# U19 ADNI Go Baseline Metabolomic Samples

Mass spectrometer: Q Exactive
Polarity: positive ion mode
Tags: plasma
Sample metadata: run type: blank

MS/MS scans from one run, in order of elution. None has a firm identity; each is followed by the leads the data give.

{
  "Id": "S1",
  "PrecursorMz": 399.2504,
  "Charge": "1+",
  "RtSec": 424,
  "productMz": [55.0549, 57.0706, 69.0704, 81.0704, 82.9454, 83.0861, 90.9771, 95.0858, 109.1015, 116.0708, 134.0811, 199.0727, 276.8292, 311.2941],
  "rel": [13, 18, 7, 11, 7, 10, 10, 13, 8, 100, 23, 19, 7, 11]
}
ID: Best ion formula, uncertain: C23H36NaO4+. This ion alone may not settle the call. Some main peaks are unassigned, so the spectrum may be mixed.

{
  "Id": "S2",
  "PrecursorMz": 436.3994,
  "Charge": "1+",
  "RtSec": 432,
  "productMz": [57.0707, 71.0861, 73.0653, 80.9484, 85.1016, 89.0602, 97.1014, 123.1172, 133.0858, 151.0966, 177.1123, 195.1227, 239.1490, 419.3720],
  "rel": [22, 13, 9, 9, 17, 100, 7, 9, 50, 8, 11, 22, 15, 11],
  "assignment": ["C4H9+", "C5H11+", "C4H9O+", "", "C6H13+", "", "C7H13+", "C9H15+", "", "C6H15O4+", "", "C8H19O5+", "", ""]
}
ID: [M+NH4]+ of C24H50O5; a weak lead is 2-[2-[2-(2-hexadecoxyethoxy)ethoxy]ethoxy]ethanol, CCCCCCCCCCCCCCCCOCCOCCOCCOCCO or something close to it. Likely class: Organooxygen compounds.
Structure candidates for C24H50O5 [M+NH4]+, most likely first: 2-[2-[2-(2-hexadecoxyethoxy)ethoxy]ethoxy]ethanol, CCCCCCCCCCCCCCCCOCCOCCOCCOCCO (0.69) | not listed (0.31)

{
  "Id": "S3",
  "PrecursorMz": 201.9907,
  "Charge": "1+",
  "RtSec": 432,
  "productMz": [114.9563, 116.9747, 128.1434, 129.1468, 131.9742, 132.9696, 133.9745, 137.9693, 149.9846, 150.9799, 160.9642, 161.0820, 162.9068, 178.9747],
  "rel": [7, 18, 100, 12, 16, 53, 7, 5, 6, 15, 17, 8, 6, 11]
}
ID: Reads as inorganic or metal-containing ion.

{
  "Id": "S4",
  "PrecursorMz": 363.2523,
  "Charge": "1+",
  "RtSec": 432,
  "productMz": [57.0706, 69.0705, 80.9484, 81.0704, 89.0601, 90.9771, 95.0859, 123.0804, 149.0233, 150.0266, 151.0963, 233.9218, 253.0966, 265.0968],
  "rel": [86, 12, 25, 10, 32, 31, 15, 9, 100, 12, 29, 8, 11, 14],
  "assignment": ["C4H9+", "C5H9+", "", "C6H9+", "", "", "C7H11+", "C8H11O+", "C8H5O3+", "", "C6H15O4+", "", "", ""]
}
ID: [M+H]+ of C22H34O4; a weak lead is Diheptyl phthalate, CCCCCCCOC(=O)c1ccccc1C(=O)OCCCCCCC or something close to it. Likely class: Benzene and substituted derivatives.

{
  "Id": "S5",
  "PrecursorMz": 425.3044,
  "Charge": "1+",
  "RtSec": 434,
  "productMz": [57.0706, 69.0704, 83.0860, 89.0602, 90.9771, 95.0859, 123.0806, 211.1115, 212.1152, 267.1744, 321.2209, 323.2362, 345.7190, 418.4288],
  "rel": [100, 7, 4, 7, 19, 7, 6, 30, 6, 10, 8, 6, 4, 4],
  "assignment": ["C4H9+", "C5H9+", "C6H11+", "", "", "C7H11+", "C8H11O+", "C15H15O+", "", "C19H23O+", "C23H29O+", "", "", ""]
}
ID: C28H41O3+; most likely C28H40O3 as [M+H]+. No structure assigned.

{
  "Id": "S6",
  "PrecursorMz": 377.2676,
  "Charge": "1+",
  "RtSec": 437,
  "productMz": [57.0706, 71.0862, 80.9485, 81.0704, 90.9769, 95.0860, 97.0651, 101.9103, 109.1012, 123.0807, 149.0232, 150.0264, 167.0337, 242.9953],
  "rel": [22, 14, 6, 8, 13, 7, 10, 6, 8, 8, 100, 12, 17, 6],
  "assignment": ["C4H9+", "C5H11+", "", "C6H9+", "", "C7H11+", "C6H9O+", "", "C8H13+", "C8H11O+", "C8H5O3+", "", "C8H7O4+", ""]
}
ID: Best ion formula, uncertain: C23H37O4+.

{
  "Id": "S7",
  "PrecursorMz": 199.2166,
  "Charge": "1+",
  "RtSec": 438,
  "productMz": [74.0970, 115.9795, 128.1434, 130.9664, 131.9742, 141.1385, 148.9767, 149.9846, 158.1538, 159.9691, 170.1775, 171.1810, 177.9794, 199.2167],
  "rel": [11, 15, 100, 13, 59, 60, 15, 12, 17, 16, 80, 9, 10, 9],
  "assignment": ["C4H12N+", "", "C8H18N+ loss of C4H9N", "", "", "C8H17N2+ loss of C4H10", "", "", "", "", "", "", "", "C12H27N2+ precursor"]
}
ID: Best ion formula, uncertain: C12H27N2+.

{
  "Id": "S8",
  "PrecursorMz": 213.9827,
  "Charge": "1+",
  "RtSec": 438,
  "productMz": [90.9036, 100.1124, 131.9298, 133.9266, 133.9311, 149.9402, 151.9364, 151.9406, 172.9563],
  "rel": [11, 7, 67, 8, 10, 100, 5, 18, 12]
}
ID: Reads as inorganic or metal-containing ion.

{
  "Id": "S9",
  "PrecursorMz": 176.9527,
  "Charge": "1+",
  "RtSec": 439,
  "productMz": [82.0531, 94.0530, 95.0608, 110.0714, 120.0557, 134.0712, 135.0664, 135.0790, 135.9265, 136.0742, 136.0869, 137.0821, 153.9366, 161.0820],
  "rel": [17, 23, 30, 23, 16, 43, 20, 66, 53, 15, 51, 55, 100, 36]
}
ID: No confident formula. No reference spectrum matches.

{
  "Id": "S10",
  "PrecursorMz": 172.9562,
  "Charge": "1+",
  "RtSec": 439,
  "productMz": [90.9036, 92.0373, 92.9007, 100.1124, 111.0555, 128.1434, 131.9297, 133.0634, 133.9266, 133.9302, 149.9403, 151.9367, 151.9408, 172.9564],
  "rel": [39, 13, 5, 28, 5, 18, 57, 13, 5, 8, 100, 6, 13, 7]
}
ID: Reads as inorganic or metal-containing ion. This scan alone may not settle the call.

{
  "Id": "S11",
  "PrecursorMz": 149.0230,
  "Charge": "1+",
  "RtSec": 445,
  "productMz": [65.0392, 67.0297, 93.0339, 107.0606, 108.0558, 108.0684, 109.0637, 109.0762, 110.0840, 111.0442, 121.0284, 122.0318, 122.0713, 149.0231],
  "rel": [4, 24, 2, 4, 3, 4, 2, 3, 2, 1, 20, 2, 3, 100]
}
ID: Best ion formula, uncertain: C8H5O3+. This scan alone may not settle the call.

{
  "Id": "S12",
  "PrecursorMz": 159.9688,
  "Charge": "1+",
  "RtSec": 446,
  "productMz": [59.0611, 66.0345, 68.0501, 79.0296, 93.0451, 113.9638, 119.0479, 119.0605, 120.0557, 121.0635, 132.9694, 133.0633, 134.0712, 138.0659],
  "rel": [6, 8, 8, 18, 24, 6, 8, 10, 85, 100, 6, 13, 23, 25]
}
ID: No confident formula. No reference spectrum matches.

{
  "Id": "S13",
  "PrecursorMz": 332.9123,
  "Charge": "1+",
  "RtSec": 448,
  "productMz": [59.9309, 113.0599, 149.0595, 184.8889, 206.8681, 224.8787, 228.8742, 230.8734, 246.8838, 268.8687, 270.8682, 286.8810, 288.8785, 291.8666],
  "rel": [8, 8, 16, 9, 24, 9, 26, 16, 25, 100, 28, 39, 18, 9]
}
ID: Reads as inorganic or metal-containing ion.

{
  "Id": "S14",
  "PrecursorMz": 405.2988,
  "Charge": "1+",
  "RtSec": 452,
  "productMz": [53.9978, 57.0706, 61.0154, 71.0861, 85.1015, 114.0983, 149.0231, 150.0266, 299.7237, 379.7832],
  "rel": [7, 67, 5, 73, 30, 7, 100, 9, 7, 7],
  "assignment": ["", "C4H9+", "", "C5H11+", "C6H13+", "", "C8H5O3+", "", "", ""]
}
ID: C25H41O4+; most likely C25H40O4 as [M+H]+. No structure assigned. Likely class: Benzene and substituted derivatives.
Structure candidates for C25H40O4 [M+H]+, most likely first: 1-O-heptyl 2-O-(8-methylnonyl) benzene-1,2-dicarboxylate, CCCCCCCOC(=O)c1ccccc1C(=O)OCCCCCCCC(C)C (0.20) | CC(C)CCCCCCCOC(=O)c1ccccc1C(=O)OCCCCC(C)C (in silico) (0.10) | CC(C)CCCCCCOC(=O)c1ccccc1C(=O)OCCCCCC(C)C (0.05) | CCCCCCCCCCOC(=O)c1ccccc1C(=O)OC(C(C)C)C(C)C (0.04) | not listed (0.61)

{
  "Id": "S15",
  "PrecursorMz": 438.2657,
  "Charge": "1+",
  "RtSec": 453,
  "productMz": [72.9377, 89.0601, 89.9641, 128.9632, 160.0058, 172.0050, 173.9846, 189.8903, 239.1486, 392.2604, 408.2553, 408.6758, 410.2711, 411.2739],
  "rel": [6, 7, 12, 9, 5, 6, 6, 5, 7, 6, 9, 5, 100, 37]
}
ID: Neutral losses: CO to 410.2711. Small ions: 89.0601 C4H9O2+. No confident formula. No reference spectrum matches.

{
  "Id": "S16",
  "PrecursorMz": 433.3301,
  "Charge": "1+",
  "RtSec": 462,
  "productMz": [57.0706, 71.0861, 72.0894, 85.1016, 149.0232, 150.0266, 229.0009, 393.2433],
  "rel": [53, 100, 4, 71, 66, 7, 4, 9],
  "assignment": ["C4H9+", "C5H11+", "", "C6H13+", "C8H5O3+", "", "", ""]
}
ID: C27H45O4+; most likely C27H44O4 as [M+H]+. No structure assigned. Likely class: Benzene and substituted derivatives.
Structure candidates for C27H44O4 [M+H]+, most likely first: CC(C)CCCCCCCOC(=O)c1ccccc1C(=O)OCCCCCCC(C)C (0.14) | 2-O-decyl 1-O-nonyl benzene-1,2-dicarboxylate, CCCCCCCCCCOC(=O)c1ccccc1C(=O)OCCCCCCCCC (0.09) | not listed (0.77)

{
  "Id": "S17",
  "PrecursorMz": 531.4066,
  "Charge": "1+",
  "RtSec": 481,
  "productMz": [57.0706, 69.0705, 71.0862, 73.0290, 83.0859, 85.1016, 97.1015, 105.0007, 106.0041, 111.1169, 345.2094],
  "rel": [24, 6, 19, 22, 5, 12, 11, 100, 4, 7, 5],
  "assignment": ["C4H9+", "C5H9+", "C5H11+", "C3H5O2+", "C6H11+", "C6H13+", "C7H13+", "C3H5O2S+", "", "C8H15+", "C18H33O4S+"]
}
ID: [M+H]+ of C30H58O5S; probably CCCCCCCCCCCCOC(=O)CCSCCC(=O)OCCCCCCC(O)CCCCC or a near isomer. Likely class: Carboxylic acids and derivatives.
Structure candidates for C30H58O5S [M+H]+, most likely first: Didodecyl 3,3'-sulphinylbispropionate, CCCCCCCCCCCCOC(=O)CC[S+]([O-])CCC(=O)OCCCCCCCCCCCC (0.30) | CCCCCCCCCCCCOC(=O)CCSCCC(=O)OCCCCCCC(O)CCCCC (0.05) | CCCCCCCCCCCCOC(=O)CCSCC(O)C(=O)OCCCCCCCCCCCC (0.04) | CC(C)CCCCCCCCCOC(=O)CC[S+]([O-])CCC(=O)OCCCCCCCCCC(C)C (in silico) (0.03) | CCCCCCCCCCCCOC(=O)CCSCCC(=O)OCCCCCCCCCCCCO (in silico) (0.03) | not listed (0.55)

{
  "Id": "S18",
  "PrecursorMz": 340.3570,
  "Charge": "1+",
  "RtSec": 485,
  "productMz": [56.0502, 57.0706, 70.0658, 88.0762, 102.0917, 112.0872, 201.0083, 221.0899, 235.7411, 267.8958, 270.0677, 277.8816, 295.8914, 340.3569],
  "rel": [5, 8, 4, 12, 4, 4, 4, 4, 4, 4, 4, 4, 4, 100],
  "assignment": ["C3H6N+", "C4H9+", "C4H8N+", "C4H10NO+", "C5H12NO+", "", "", "", "", "", "", "", "", "C22H46NO+ precursor"]
}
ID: C22H46NO+; most likely C22H45NO as [M+H]+. No structure assigned.
Structure candidates for C22H45NO [M+H]+, most likely first: 4-octadecylmorpholine, CCCCCCCCCCCCCCCCCCN1CCOCC1 (0.28) | Docosanamide, CCCCCCCCCCCCCCCCCCCCCC(N)=O (0.07) | not listed (0.65)

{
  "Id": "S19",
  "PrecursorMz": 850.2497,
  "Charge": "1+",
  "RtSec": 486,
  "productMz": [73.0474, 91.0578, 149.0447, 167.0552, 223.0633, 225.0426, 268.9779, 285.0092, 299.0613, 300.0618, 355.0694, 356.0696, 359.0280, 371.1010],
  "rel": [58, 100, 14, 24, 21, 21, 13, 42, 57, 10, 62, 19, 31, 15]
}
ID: Reads as siloxane background ion.

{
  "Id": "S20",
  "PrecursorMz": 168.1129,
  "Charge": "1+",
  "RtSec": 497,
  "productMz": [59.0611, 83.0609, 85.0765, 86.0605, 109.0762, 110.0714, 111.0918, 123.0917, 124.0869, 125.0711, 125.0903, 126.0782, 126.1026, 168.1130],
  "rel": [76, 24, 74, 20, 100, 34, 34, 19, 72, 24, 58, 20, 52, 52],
  "assignment": ["C2H7N2+", "C4H7N2+ loss of C4H7NO", "C4H9N2+ loss of C4H5NO", "C4H8NO+ loss of C4H6N2", "C6H9N2+ loss of C2H5NO", "C5H8N3+ loss of C3H6O", "C6H11N2+ loss of C2H3NO", "C7H11N2+ loss of CH3NO", "C6H10N3+ loss of C2H4O", "C6H9N2O+ loss of C2H5N", "", "", "C6H12N3+ loss of C2H2O", "C8H14N3O+ precursor"]
}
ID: C8H14N3O+; most likely C8H13N3O as [M+H]+. No structure assigned.

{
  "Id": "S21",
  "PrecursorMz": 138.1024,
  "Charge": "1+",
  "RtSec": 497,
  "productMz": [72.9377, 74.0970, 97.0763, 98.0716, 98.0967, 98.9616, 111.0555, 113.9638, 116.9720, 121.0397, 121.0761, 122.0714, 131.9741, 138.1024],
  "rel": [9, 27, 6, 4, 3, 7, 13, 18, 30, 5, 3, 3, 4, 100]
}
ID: Best ion formula, uncertain: C7H12N3+.

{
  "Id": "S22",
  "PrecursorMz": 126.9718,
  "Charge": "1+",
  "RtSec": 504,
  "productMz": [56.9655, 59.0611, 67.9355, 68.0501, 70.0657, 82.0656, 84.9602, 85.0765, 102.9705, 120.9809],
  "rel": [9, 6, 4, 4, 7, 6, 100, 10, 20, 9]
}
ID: Reads as inorganic or metal-containing ion.

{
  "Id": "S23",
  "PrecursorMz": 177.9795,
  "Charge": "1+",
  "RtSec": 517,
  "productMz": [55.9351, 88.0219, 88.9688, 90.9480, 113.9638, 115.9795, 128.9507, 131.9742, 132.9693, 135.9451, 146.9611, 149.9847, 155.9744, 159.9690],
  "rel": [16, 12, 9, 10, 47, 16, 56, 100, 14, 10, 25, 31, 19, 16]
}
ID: Reads as inorganic or metal-containing ion.

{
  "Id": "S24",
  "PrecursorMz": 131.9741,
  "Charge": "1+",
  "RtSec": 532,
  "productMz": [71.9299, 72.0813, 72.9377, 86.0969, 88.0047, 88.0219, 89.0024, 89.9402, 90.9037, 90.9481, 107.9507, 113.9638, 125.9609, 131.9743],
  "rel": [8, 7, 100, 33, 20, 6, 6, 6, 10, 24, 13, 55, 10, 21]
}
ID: Reads as iron adduct ion (FeC2H6NO2+).
